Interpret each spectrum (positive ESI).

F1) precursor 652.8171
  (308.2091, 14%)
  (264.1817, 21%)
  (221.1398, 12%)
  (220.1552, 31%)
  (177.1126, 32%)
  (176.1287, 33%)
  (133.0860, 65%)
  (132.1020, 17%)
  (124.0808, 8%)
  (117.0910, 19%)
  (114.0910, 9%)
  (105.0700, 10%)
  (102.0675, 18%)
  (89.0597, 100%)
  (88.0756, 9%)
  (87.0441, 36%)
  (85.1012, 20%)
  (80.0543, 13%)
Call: Fragments with one fitting formula: 132.1020 C6H14NO2+, 117.0910 C6H13O2+, 105.0700 C8H9+, 89.0597 C4H9O2+, 88.0756 C4H10NO+, 87.0441 C4H7O2+, 85.1012 C6H13+. Observed at 10.0 min.

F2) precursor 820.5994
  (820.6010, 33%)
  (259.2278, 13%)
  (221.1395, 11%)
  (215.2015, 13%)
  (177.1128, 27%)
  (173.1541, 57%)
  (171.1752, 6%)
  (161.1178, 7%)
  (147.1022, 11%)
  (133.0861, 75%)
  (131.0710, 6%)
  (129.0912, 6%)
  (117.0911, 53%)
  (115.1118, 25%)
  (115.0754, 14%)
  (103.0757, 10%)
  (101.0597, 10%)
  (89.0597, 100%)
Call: Fragments with one fitting formula: 173.1541 C10H21O2+, 171.1752 C11H23O+, 161.1178 C8H17O3+, 147.1022 C7H15O3+, 131.0710 C6H11O3+, 129.0912 C7H13O2+, 117.0911 C6H13O2+, 115.1118 C7H15O+, 115.0754 C6H11O2+, 103.0757 C5H11O2+, 101.0597 C5H9O2+, 89.0597 C4H9O2+. Observed at 10.0 min.

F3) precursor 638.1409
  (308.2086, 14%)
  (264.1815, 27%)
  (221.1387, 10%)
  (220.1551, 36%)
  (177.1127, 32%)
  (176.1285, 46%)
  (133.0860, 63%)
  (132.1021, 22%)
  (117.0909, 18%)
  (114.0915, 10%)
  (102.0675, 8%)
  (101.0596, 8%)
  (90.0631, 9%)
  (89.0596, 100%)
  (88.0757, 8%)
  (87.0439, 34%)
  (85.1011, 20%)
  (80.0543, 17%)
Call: Fragments with one fitting formula: 132.1021 C6H14NO2+, 117.0909 C6H13O2+, 114.0915 C6H12NO+, 101.0596 C5H9O2+, 89.0596 C4H9O2+, 88.0757 C4H10NO+, 87.0439 C4H7O2+, 85.1011 C6H13+. Observed at 10.1 min.

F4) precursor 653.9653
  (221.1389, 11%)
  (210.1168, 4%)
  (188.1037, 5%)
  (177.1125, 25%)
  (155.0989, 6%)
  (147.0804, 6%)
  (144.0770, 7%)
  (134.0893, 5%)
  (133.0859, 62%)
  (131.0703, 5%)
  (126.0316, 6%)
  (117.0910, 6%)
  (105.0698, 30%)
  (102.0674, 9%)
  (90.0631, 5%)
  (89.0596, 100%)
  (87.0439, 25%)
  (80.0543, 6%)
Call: Fragments with one fitting formula: 144.0770 C5H10N3O2+, 117.0910 C6H13O2+, 105.0698 C8H9+, 89.0596 C4H9O2+, 87.0439 C4H7O2+. Observed at 10.0 min.

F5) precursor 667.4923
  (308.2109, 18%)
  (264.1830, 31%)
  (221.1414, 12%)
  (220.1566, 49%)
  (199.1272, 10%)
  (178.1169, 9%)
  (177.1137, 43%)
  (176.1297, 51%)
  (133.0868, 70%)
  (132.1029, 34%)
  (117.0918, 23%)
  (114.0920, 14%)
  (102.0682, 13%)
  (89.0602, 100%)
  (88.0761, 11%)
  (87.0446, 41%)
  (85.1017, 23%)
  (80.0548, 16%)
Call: Fragments with one fitting formula: 117.0918 C6H13O2+, 114.0920 C6H12NO+, 89.0602 C4H9O2+, 88.0761 C4H10NO+, 87.0446 C4H7O2+, 85.1017 C6H13+. Observed at 10.0 min.

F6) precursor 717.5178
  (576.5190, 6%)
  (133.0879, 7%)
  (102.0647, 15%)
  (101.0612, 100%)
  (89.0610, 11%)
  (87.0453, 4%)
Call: Best ion formula, uncertain: C38H74N2O8P+. This ion alone may not settle the call. Observed at 10.1 min.

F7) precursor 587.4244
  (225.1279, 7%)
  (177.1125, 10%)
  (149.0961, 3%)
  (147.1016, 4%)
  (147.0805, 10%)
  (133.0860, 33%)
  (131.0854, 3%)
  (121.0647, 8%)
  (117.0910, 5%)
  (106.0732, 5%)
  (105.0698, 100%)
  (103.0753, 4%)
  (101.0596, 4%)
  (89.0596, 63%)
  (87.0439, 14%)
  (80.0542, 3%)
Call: Fragments with one fitting formula: 121.0647 C8H9O+, 117.0910 C6H13O2+, 105.0698 C8H9+, 89.0596 C4H9O2+, 87.0439 C4H7O2+. Observed at 10.1 min.

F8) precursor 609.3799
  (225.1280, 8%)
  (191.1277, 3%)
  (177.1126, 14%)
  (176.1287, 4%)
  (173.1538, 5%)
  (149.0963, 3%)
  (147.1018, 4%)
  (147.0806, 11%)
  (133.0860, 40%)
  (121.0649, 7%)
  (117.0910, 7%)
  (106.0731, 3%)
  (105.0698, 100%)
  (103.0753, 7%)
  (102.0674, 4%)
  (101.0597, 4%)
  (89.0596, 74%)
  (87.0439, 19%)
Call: Fragments with one fitting formula: 173.1538 C10H21O2+, 121.0649 C8H9O+, 117.0910 C6H13O2+, 105.0698 C8H9+, 103.0753 C5H11O2+, 89.0596 C4H9O2+, 87.0439 C4H7O2+. Observed at 10.1 min.

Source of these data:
Species: Escherichia coli
MS platform: Orbitrap ID-X
Sample metadata: extract: XAD resin; method: Orbitrap ID-X LC-MS/MS
Data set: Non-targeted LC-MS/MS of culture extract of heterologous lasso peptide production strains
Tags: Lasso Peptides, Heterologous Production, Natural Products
